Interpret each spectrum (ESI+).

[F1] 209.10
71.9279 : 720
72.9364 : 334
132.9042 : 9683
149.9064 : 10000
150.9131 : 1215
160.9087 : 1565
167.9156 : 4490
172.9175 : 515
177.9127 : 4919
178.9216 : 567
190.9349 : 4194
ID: Likely inorganic or metal-containing ion. Elutes at 0.6 min.

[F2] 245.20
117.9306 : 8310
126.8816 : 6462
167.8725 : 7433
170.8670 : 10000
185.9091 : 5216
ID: Likely inorganic or metal-containing ion. This scan alone may not settle the call. Elutes at 0.6 min.

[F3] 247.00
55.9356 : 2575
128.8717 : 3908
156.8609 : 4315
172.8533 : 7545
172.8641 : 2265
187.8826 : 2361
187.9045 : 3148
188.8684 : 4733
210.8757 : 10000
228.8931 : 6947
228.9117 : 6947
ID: Likely inorganic or metal-containing ion. This scan alone may not settle the call. Elutes at 0.6 min.

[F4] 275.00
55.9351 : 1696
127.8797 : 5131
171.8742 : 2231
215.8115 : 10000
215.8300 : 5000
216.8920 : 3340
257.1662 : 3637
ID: Likely inorganic or metal-containing ion. This scan alone may not settle the call. Elutes at 0.6 min.

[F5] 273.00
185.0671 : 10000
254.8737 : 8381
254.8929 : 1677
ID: Likely inorganic or metal-containing ion. This scan alone may not settle the call. Elutes at 0.6 min.

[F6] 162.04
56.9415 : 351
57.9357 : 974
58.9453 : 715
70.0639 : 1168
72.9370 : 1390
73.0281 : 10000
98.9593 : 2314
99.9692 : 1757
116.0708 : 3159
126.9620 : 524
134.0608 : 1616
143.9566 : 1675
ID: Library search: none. No formula scored well. Small ions: 73.0281 C3H5O2+. Elutes at 0.6 min.

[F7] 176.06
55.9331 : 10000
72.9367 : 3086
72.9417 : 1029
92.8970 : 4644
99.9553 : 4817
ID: Likely inorganic or metal-containing ion. Elutes at 0.6 min.

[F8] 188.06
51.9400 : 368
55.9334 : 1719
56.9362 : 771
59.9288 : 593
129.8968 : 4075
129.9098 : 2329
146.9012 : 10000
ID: Likely inorganic or metal-containing ion. Elutes at 0.6 min.

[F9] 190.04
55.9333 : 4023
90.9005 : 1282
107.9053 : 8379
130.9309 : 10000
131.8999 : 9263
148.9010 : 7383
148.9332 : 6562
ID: Likely inorganic or metal-containing ion. Elutes at 0.6 min.

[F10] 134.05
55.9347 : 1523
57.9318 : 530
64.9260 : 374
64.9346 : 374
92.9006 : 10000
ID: Likely inorganic or metal-containing ion. Elutes at 0.6 min.

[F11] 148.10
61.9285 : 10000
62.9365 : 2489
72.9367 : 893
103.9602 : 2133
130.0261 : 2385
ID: Likely inorganic or metal-containing ion. This scan alone may not settle the call. Elutes at 0.6 min.

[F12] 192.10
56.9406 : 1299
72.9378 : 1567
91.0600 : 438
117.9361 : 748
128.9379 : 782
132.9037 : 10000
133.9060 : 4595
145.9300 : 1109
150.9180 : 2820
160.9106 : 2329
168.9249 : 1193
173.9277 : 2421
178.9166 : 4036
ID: Likely inorganic or metal-containing ion. Elutes at 0.6 min.

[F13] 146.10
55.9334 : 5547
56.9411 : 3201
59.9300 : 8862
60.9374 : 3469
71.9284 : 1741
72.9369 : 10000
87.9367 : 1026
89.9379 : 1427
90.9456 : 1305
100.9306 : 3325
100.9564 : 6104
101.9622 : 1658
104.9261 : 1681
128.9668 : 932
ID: Likely inorganic or metal-containing ion. Elutes at 0.6 min.

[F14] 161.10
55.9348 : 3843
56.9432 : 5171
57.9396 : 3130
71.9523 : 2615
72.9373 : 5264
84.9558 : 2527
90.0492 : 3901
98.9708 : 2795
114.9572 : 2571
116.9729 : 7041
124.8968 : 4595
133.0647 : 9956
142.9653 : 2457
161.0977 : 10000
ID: Likely inorganic or metal-containing ion. Elutes at 0.6 min.

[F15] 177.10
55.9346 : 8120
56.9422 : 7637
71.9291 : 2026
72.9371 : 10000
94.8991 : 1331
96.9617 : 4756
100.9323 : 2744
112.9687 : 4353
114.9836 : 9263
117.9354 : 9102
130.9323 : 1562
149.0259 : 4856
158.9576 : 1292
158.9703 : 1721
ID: Likely inorganic or metal-containing ion. Elutes at 0.6 min.

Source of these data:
Organism or sample type: Mus musculus
MS platform: ABI Sciex 5600 TripleTOF
Treatment: none (chow diet)
Genotype: Ahr heterozygous (Ahr+/-)
Material: serum
Run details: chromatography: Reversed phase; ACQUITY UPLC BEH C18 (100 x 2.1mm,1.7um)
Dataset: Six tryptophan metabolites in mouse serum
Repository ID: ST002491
